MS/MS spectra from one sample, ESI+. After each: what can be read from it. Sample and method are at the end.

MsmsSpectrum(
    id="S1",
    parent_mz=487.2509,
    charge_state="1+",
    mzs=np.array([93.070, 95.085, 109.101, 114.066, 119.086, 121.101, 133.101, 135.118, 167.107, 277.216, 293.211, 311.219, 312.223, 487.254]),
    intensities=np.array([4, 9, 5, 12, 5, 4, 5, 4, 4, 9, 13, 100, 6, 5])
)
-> Mass differences fit C6H8O6 to 311.219. Ion formula probably C22H40NaO10+. Another ion of the same compound would help confirm this. Eluted at 4.7 min.

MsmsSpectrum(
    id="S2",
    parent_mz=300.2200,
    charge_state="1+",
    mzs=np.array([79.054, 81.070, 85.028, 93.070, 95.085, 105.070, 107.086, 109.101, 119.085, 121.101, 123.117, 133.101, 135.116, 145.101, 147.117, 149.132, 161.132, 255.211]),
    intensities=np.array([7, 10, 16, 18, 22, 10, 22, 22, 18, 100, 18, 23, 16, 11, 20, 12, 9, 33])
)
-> By mass alone: 121.101 C9H13+, 107.086 C8H11+, 95.085 C7H11+. No formula scored well. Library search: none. Eluted at 4.7 min.

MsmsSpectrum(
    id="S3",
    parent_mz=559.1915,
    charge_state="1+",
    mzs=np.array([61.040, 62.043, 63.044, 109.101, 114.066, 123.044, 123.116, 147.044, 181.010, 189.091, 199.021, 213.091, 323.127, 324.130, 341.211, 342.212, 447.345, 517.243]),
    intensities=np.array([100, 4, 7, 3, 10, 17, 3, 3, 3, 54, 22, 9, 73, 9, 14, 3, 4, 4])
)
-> By mass alone: 123.044 C7H7O2+, 114.066 C4H8N3O+, 63.044 C2H7O2+. No formula scored well. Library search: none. Eluted at 4.7 min.

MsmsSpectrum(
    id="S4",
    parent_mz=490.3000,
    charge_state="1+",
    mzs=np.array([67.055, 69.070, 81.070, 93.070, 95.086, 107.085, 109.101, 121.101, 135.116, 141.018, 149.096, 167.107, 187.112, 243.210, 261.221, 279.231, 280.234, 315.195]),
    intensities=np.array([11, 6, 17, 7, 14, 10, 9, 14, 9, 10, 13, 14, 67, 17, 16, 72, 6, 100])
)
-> Fragments: 279.231 C18H31O2+, 187.112 C13H15O+. Ion C24H44NO9+, likely [M+NH4]+ of C24H40O9; structure open. Class: Fatty Acyls. Eluted at 5.0 min.

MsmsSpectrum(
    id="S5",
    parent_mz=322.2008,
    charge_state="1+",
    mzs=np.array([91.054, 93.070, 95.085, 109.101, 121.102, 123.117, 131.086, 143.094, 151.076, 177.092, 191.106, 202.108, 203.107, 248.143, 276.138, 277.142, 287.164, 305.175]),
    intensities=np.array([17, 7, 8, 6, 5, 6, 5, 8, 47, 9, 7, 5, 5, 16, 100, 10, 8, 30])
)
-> Mass differences fit NH3 to 305.175. Assigned ions: 305.175 C18H25O4+, 151.076 C9H11O2+. Ion formula probably C18H28NO4+. Eluted at 5.0 min.

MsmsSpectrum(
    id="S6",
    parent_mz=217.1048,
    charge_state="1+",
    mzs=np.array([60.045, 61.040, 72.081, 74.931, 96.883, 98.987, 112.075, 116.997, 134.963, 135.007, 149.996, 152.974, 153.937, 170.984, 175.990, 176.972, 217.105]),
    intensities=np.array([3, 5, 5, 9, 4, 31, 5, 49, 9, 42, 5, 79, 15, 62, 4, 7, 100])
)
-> Likely inorganic or metal-containing ion. This scan alone may not settle the call. Eluted at 5.2 min.

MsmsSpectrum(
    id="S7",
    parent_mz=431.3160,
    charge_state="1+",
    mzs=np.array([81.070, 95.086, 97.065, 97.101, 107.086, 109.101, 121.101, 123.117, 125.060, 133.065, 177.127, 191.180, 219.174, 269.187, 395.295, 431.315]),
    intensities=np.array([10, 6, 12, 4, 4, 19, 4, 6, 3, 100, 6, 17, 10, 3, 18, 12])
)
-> Mass differences fit 2 H2O to 395.295. Main product ions: 133.065 C9H9O+, 109.101 C8H13+. Tentatively CC(CCCC(C)C1CCC2C3C(O)CC4=CC(=O)CCC4(C)C3CCC12C)C(=O)O or a related isomer (C27H42O4, [M+H]+). Eluted at 5.3 min.
Structure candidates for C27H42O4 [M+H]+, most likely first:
- CC(CCCC(C)C1CCC2C3C(O)CC4=CC(=O)CCC4(C)C3CCC12C)C(=O)O: 0.34
- not listed: 0.66

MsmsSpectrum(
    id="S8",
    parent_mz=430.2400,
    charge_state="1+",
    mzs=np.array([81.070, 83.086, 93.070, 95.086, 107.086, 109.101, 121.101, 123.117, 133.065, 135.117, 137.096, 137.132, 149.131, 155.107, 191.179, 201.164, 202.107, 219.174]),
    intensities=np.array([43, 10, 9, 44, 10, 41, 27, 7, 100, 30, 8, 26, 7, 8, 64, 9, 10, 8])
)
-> Peaks explained: 191.179 C14H23+, 135.117 C10H15+, 133.065 C9H9O+, 109.101 C8H13+, 95.086 C7H11+, 81.070 C6H9+. Ion C21H36NO8+, likely [M+NH4]+ of C21H32O8; structure open. Eluted at 5.4 min.
Structure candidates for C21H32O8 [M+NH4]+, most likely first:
- CC(C)=CCCC(C)=CCCC(C)=CC(=O)OC1OC(C(=O)O)C(O)C(O)C1O (in silico): 0.16
- not listed: 0.84

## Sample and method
Species: Homo sapiens
Mass spectrometer: Q Exactive
Preparation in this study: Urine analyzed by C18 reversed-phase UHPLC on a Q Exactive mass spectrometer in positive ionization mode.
Run details: method: C18 RP-UHPLC positive mode, Q Exactive; clinical group: healthy; material: urine
Project: SEED Grants - - Urine
MassIVE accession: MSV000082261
